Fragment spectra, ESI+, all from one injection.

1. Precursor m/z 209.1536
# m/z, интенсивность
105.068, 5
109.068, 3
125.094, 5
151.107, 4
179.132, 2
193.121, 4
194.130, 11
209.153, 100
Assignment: Tentative composition C13H21O2+. Eluted at 241 s.

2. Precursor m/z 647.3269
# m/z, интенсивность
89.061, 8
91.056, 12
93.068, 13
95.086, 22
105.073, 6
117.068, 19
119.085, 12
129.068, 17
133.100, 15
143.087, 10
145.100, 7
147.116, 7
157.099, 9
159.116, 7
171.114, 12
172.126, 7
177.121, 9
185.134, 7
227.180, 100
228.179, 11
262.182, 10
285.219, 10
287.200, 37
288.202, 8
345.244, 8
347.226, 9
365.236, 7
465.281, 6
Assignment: Low-mass fragments fit 159.116 C12H15+, 147.116 C11H15+, 119.085 C9H11+, 95.086 C7H11+, 89.061 C4H9O2+. Eluted at 259 s.

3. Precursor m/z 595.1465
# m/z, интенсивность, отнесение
98.985, 5, 
102.068, 2, 
147.116, 2, 
149.023, 79, C8H5O3+
150.026, 7, 
193.050, 100, C10H9O4+
194.053, 8, 
237.076, 46, C12H13O5+
238.080, 5, 
297.039, 2, 
341.064, 4, 
359.077, 4, C18H15O8+
385.091, 28, C20H17O8+
386.099, 11, C20H18O8+•
429.119, 15, C22H21O9+ (C8H6O4 lost)
430.120, 3, 
475.239, 2, 
533.104, 3, 
534.105, 2, 
577.136, 31, C30H25O12+ (H2O lost)
578.135, 6, 
579.136, 3, 
Assignment: Tentatively O=C(O)c1ccc(C(=O)OCCOC(=O)c2ccc(C(=O)OCCOC(=O)c3ccc(C(=O)OCCO)cc3)cc2)cc1 (C30H26O13, [M+H]+). Eluted at 231 s.
Possible structures for C30H26O13 [M+H]+ (probability): O=C(O)c1ccc(C(=O)OCCOC(=O)c2ccc(C(=O)OCCOC(=O)c3ccc(C(=O)OCCO)cc3)cc2)cc1 0.60 | other 0.40

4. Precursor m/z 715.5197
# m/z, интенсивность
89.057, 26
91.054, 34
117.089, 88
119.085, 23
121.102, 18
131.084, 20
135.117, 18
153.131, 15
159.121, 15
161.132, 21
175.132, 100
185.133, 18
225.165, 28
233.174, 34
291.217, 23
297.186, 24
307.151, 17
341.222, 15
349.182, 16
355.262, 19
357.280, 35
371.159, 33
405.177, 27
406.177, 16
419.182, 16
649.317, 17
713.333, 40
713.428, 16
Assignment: Tentative composition C36H75O13+. Eluted at 244 s.

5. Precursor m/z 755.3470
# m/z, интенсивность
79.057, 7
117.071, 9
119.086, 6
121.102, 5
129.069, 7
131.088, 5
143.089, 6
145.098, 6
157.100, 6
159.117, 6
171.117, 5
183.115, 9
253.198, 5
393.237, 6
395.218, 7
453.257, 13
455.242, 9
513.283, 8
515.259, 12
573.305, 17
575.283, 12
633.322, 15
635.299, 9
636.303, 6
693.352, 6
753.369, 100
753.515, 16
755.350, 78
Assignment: Mass differences fit C6H12O6 to 575.283. Low-mass fragments fit 171.117 C13H15+, 159.117 C12H15+, 121.102 C9H13+, 119.086 C9H11+, 117.071 C9H9+. Eluted at 262 s.

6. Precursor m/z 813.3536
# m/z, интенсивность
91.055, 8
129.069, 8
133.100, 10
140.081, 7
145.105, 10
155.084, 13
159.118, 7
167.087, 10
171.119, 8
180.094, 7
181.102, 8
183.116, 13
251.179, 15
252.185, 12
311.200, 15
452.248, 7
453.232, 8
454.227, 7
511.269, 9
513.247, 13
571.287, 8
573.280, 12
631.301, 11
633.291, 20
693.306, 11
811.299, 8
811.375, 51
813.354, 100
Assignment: Mass differences fit C6H12O6 to 633.291. Low-mass fragments fit 167.087 C13H11+, 159.118 C12H15+, 140.081 C6H10N3O+, 129.069 C10H9+, 91.055 C7H7+. Commonly read as 91.055 (benzyl or tropylium), though other structures fit. Eluted at 248 s.

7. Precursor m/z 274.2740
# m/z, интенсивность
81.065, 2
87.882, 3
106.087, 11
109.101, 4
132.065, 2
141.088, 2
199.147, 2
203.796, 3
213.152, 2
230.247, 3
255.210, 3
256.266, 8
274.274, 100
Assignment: Ion formula C16H36NO2+; adduct and structure open. Eluted at 245 s.

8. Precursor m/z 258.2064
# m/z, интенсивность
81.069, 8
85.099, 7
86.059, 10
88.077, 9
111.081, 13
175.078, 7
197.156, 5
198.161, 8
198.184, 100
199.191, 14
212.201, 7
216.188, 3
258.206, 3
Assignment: Ion formula C14H28NO3+; adduct and structure open. Eluted at 237 s.

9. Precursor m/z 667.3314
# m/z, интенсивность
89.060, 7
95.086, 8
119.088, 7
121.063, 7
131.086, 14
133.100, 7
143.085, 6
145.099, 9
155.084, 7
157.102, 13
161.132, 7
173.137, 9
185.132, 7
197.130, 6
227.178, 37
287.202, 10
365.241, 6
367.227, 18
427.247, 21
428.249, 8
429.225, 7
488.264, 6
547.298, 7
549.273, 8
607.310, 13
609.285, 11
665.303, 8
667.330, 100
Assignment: Tentative composition C34H51O13+. Eluted at 255 s.

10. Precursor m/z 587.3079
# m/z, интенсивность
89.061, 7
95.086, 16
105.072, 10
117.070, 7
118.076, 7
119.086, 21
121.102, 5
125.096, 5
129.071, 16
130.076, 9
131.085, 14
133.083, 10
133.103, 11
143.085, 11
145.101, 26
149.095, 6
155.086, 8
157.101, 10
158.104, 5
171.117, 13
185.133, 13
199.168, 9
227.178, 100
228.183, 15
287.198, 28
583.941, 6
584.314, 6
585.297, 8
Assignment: Low-mass fragments fit 171.117 C13H15+, 157.101 C12H13+, 155.086 C12H11+, 145.101 C11H13+, 143.085 C11H11+, 131.085 C10H11+, 129.071 C10H9+, 125.096 C8H13O+, 119.086 C9H11+, 117.070 C9H9+, 95.086 C7H11+. Eluted at 256 s.

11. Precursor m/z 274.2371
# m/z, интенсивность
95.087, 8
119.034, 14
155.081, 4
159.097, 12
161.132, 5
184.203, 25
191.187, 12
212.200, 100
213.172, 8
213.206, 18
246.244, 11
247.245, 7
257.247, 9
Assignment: Formula candidates: C15H32NO3+ (38% of fragment height). Eluted at 237 s.

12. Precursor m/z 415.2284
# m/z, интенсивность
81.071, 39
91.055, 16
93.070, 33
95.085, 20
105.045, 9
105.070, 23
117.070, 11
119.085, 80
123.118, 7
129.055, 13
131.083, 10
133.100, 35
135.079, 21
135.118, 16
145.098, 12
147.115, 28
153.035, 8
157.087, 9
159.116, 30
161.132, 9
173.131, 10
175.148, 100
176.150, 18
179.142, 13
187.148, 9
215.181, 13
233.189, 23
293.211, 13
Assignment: Low-mass fragments fit 161.132 C12H17+, 135.118 C10H15+, 119.085 C9H11+, 117.070 C9H9+, 105.070 C8H9+, 105.045 C6H5N2+, 95.085 C7H11+, 93.070 C7H9+, 91.055 C7H7+. Commonly read as 91.055 (benzyl or tropylium), though other structures fit. Eluted at 237 s.

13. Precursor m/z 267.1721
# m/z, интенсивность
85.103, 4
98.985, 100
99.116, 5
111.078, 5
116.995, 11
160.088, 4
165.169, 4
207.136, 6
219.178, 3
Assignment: Low-mass fragments fit 99.116 C7H15+. Formula candidates: C12H28O4P+ (42% of fragment height). Eluted at 243 s.

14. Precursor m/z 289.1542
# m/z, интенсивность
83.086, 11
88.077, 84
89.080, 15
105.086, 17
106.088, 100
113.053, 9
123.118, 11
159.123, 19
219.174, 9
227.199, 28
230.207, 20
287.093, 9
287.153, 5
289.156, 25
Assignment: Low-mass fragments fit 123.118 C9H15+, 83.086 C6H11+. Eluted at 236 s.

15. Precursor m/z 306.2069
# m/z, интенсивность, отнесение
98.986, 2, 
119.086, 2, 
143.071, 2, 
146.094, 3, 
160.077, 2, 
169.101, 3, 
172.076, 4, 
173.083, 10, C11H11NO+•
186.097, 3, 
186.126, 2, 
187.094, 3, 
188.107, 3, 
201.115, 9, 
214.122, 15, 
229.146, 48, C15H19NO+•
230.151, 10, 
244.169, 100, C16H22NO+ (C2H6O2 lost)
245.173, 20, 
306.208, 41, C18H28NO3+ precursor
Assignment: C18H28NO3+; most likely C18H27NO3 as [M+H]+. No structure assigned. Eluted at 257 s.

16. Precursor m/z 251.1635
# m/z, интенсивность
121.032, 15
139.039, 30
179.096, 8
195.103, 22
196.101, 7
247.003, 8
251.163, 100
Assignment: Tentatively Octylparaben, CCCCCCCCOC(=O)c1ccc(O)cc1 (C15H22O3, [M+H]+). Eluted at 247 s.

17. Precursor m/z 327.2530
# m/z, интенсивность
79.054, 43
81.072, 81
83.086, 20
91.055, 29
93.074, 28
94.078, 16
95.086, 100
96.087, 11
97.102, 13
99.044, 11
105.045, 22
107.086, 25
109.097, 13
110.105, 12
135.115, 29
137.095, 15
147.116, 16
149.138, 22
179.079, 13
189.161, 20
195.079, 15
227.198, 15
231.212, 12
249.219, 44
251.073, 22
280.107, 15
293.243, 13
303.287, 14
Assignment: Tentative composition C19H35O4+. Another ion of the same compound would help confirm this. Much of the strong signal is not assigned to this ion. Eluted at 272 s.

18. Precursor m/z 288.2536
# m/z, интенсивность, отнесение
81.073, 18, 
88.076, 68, C4H10NO+
89.082, 9, 
95.085, 5, C7H11+ (C9H23NO3 lost)
97.101, 9, C7H13+ (C9H21NO3 lost)
106.086, 100, C4H12NO2+ (C12H22O lost)
107.092, 6, 
108.091, 8, 
111.000, 6, 
113.059, 6, 
119.062, 10, 
125.092, 8, 
127.099, 7, 
134.118, 6, C6H16NO2+ (C10H18O lost)
139.006, 6, 
145.048, 4, 
163.139, 5, 
174.960, 5, 
185.134, 9, 
226.228, 7, 
227.202, 16, C14H27O2+ (C2H7NO lost)
227.242, 13, 
228.200, 10, 
253.200, 8, 
265.896, 7, 
270.172, 4, 
270.246, 26, 
288.254, 45, C16H34NO3+ precursor
Assignment: [M+H]+ of C16H33NO3; a weak lead is Lauryl diethanolamide, CCCCCCCCCCCC(=O)N(CCO)CCO or something close to it. Likely class: Fatty Acyls. Eluted at 236 s.
Possible structures for C16H33NO3 [M+H]+ (probability): Lauryl diethanolamide, CCCCCCCCCCCC(=O)N(CCO)CCO 0.61 | other 0.39

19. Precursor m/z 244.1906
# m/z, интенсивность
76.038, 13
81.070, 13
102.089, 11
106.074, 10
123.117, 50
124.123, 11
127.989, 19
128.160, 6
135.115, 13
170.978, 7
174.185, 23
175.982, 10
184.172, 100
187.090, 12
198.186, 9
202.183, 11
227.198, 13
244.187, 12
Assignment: Ion formula C13H26NO3+; adduct and structure open. Eluted at 229 s.

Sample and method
Organism: Homo sapiens
MS platform: maXis
Sample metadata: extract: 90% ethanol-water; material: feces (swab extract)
Project: AMG Veg 500 09222016
Tags: fecal, American Gut, plant eaters
